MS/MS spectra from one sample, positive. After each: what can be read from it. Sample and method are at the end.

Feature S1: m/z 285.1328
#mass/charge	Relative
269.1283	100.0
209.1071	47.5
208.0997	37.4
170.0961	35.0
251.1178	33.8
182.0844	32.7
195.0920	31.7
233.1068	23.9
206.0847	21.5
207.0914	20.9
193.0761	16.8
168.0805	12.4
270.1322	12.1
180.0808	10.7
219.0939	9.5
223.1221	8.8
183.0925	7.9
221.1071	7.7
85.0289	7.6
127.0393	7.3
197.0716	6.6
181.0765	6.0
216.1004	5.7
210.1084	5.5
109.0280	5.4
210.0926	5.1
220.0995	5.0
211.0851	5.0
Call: Fragments with one fitting formula: 170.0961 C12H12N+, 127.0393 C6H7O3+, 85.0289 C4H5O2+. Retention 185 s.

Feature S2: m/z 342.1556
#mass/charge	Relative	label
208.0827	100.0
162.0779	89.2
163.0386	64.2	C9H7O3+
306.1335	41.1	C16H20NO5+
132.0807	26.6	C9H10N+
258.1126	25.4	C15H16NO3+
120.0807	24.6	C8H10N+
206.1176	24.5	C12H16NO2+
264.1239	23.8	C14H18NO4+
246.1124	20.3	C14H16NO3+
145.0275	13.9	C9H5O2+
164.1048	12.1
164.0433	11.7
209.0862	11.7
163.0790	10.9
180.1014	10.6	C10H14NO2+
198.0933	9.6
146.0978	9.5
324.1467	9.1
121.0646	8.8	C8H9O+
156.0812	7.7	C11H10N+
192.1004	7.0
117.0338	6.6	C8H5O+
97.0235	6.6
143.0568	6.6
174.0934	6.3
228.1023	6.3	C14H14NO2+
200.1045	6.2
Call: Best ion formula, uncertain: C16H24NO7+. This scan alone may not settle the call. Retention 105 s.

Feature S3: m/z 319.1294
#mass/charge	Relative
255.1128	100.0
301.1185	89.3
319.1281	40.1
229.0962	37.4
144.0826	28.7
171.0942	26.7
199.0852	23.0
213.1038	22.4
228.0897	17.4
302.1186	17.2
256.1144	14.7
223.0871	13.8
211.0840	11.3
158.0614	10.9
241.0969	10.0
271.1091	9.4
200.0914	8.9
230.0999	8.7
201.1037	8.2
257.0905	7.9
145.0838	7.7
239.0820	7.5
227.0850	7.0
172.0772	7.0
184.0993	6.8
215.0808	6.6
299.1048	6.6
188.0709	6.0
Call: Mass differences fit H2O to 301.1185, CH2O2 + H2O to 255.1128. Retention 107 s.

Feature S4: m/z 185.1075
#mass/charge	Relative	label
144.0806	100.0	C10H10N+
185.1075	88.5	C12H13N2+ precursor
168.0801	24.6	C12H10N+
169.0759	21.8	C11H9N2+
170.0837	21.6	C11H10N2+•
167.0738	17.9	C12H9N+•
143.0716	14.1
145.0837	12.5
142.0641	11.0	C10H8N+
117.0707	6.7	C9H9+
115.0545	5.0	C9H7+
156.0737	4.3
130.0632	3.4
158.0950	3.3
183.0937	3.2
Call: Best ion formula, uncertain: C12H13N2+. This spectrum alone may not be enough to confirm it. Retention 196 s.

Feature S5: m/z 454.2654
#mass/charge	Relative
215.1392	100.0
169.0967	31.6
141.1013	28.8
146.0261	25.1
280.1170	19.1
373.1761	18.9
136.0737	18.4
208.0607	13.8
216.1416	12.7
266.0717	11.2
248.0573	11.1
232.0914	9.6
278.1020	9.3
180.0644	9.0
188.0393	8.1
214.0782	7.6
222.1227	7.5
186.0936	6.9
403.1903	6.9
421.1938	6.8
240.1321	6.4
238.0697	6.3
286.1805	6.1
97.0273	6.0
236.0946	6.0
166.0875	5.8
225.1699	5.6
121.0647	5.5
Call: Fragments with one fitting formula: 121.0647 C8H9O+. Retention 103 s.

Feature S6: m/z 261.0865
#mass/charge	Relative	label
170.0595	100.0	C11H8NO+
188.0689	29.0
142.0648	21.3	C10H8N+
171.0637	9.5
145.0753	7.4	C9H9N2+
115.0543	7.2	C9H7+
158.0603	4.3	C10H8NO+
160.0749	4.1	C10H10NO+
130.0645	4.0
132.0452	4.0
189.0751	3.1
Call: [M+H]+ of C13H12N2O4; best candidate, uncertain: O=C(O)C1Cc2c([nH]c3ccccc23)C(C(=O)O)N1. Retention 104 s.
Chance of each structure for C13H12N2O4 [M+H]+: O=C(O)C1Cc2c([nH]c3ccccc23)C(C(=O)O)N1 0.59; none of these 0.41

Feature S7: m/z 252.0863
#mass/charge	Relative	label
146.0592	100.0	C9H8NO+
108.0442	60.8	C6H6NO+
118.0647	54.3	C8H8N+
132.0437	21.1	C8H6NO+
147.0669	18.2	C9H9NO+•
117.0565	16.1	C8H7N+•
134.0609	13.9	C8H8NO+
150.0912	12.2	C9H12NO+
106.0658	10.2	C7H8N+
178.0851	9.9
148.0738	9.8
85.0282	9.4	C4H5O2+
192.0639	9.1
164.0715	8.3	C9H10NO2+
80.0502	7.8	C5H6N+
136.0758	6.9	C8H10NO+
109.0501	6.7
174.0551	5.9	C10H8NO2+
104.0501	5.4	C7H6N+
105.0569	5.3
162.0599	5.1
119.0727	4.8
206.0822	4.4
120.0825	4.2
160.0732	3.7
91.0550	3.2
130.0652	3.2
Call: Ion C12H14NO5+, likely [M+H]+ of C12H13NO5; structure open. Retention 129 s.

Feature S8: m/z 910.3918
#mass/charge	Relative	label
163.0603	100.0	C6H11O5+
145.0495	96.9	C6H9O4+
464.2136	78.8	C20H34NO11+
469.1691	55.8	C22H29O11+
285.1340	54.5	C14H21O6+
325.1138	37.6	C12H21O10+
466.1596	24.1	C36H20N+
127.0388	20.5	C6H7O3+
465.2174	18.9
243.0710	14.5	C7H15O9+
85.0291	11.3	C4H5O2+
286.1368	10.3
466.6599	9.7
164.0639	7.3
146.0526	6.1
470.1718	5.7
289.0929	5.1	C12H17O8+
249.1102	4.1
326.1164	4.1
97.0283	3.8
467.1632	3.8
466.2195	3.1
Call: Tentatively OCC1OC(OCC2OC(OCCc3ccccc3)C(O)C(O)C2O)C(O)C(O)C1O or a related isomer (C20H30O11, [2M+NH4]+). Likely class: Organooxygen compounds. Another ion of the same compound would help confirm this. Retention 184 s.

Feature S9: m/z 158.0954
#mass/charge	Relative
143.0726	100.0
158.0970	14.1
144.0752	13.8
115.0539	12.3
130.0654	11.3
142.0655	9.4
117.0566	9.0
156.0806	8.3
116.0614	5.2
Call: Fragments with one fitting formula: 156.0806 C11H10N+, 142.0655 C10H8N+, 130.0654 C9H8N+, 115.0539 C9H7+. Retention 154 s.

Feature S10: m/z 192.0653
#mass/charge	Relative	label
148.0755	100.0	C9H10NO+
146.0598	100.0	C9H8NO+
192.0651	48.0	C10H10NO3+ precursor
118.0648	44.7	C8H8N+
147.0661	32.9
130.0641	30.2	C9H8N+
117.0572	22.7	C8H7N+•
120.0805	16.7	C8H10N+
149.0792	10.3
133.0513	10.2	C8H7NO+•
128.0510	8.6
107.0500	8.5	C7H7O+
136.0781	8.5
108.0445	7.0	C6H6NO+
105.0583	6.9
106.0667	5.5
104.0533	5.4
131.0745	5.1
93.0675	5.0
124.0399	4.1	C6H6NO2+
132.0435	4.0
135.0449	3.9
Call: Ion C10H10NO3+, likely [M+H]+ of C10H9NO3; structure open. Retention 171 s.

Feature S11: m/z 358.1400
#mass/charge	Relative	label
156.0811	100.0	C11H10N+
137.0595	78.5	C8H9O2+
229.0972	30.9	C13H13N2O2+
168.0806	19.0	C12H10N+
183.0901	18.7
157.0835	15.7
146.0600	11.5	C9H8NO+
285.1212	10.9
138.0626	9.8
144.0804	5.7	C10H10N+
166.0851	5.6
179.0715	5.2
212.0724	5.0
129.0693	4.6	C10H9+
158.0977	4.2
154.0596	4.1
313.1057	3.9
130.0457	3.6
Call: Best ion formula, uncertain: C18H20N3O5+. Retention 148 s.

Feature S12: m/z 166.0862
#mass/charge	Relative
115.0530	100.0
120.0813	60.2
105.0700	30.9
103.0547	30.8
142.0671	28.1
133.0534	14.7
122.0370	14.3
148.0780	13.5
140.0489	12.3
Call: Ion C9H12NO2+, likely [M+H]+ of C9H11NO2; structure open. Retention 180 s.

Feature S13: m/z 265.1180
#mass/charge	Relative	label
146.0598	100.0	C9H8NO+
118.0654	76.0	C8H8N+
192.0647	51.0	C10H10NO3+
108.0441	41.0	C6H6NO+
134.0596	33.1	C8H8NO+
148.0759	31.0	C9H10NO+
147.0659	30.2
158.0819	29.2	C7H12NO3+
120.0812	26.9	C8H10N+
180.0649	20.0	C9H10NO3+
174.0553	18.0	C10H8NO2+
106.0676	13.6
208.0958	12.3	C11H14NO3+
191.0842	10.9
130.0482	10.1
162.0541	9.6	C9H8NO2+
80.0510	8.6
112.0394	6.8	C5H6NO2+
119.0669	6.6
193.0685	6.5
109.0484	6.1
117.0589	5.3
149.0827	5.3
91.0542	5.1	C7H7+
210.1013	5.1
133.0536	4.5
Call: Best ion formula, uncertain: C13H17N2O4+. Retention 147 s.

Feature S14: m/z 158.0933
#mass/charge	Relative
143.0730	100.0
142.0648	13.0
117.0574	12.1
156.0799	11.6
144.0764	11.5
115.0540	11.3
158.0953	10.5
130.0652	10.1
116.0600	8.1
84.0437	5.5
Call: Fragments with one fitting formula: 84.0437 C4H6NO+. Retention 153 s.

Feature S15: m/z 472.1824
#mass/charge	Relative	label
236.1063	100.0	C16H14NO+
469.1314	47.1
264.1242	41.6
292.1170	35.5	C15H18NO5+
310.1277	34.2	C15H20NO6+
454.1722	25.3	C21H28NO10+
120.0810	24.0	C8H10N+
166.0871	21.9	C9H12NO2+
237.1098	20.2
134.0952	19.4
218.0661	18.8	C8H12NO6+
317.0856	16.5	C13H17O9+
309.1212	16.1	C15H19NO6+•
470.1337	15.4
436.1581	15.2	C21H26NO9+
132.0806	15.0	C9H10N+
293.1201	10.8
265.1223	10.2	C18H17O2+
179.1170	9.8
244.0997	9.7
143.0557	9.4
470.2180	9.4
178.0866	9.0	C10H12NO2+
311.1114	8.3	C15H19O7+
246.1101	8.3
161.0712	8.2
207.0653	7.7	C11H11O4+
130.0624	7.7
Call: Best ion formula, uncertain: C21H30NO11+. Retention 199 s.

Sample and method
Source given for the study: food metagenome
Acquired on: maXis
Preparation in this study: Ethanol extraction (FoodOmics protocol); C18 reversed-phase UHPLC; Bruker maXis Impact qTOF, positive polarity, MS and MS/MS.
Extract: ethanol
Material: tomato
Method: C18 reversed-phase UHPLC, maXis Impact, positive mode
Study: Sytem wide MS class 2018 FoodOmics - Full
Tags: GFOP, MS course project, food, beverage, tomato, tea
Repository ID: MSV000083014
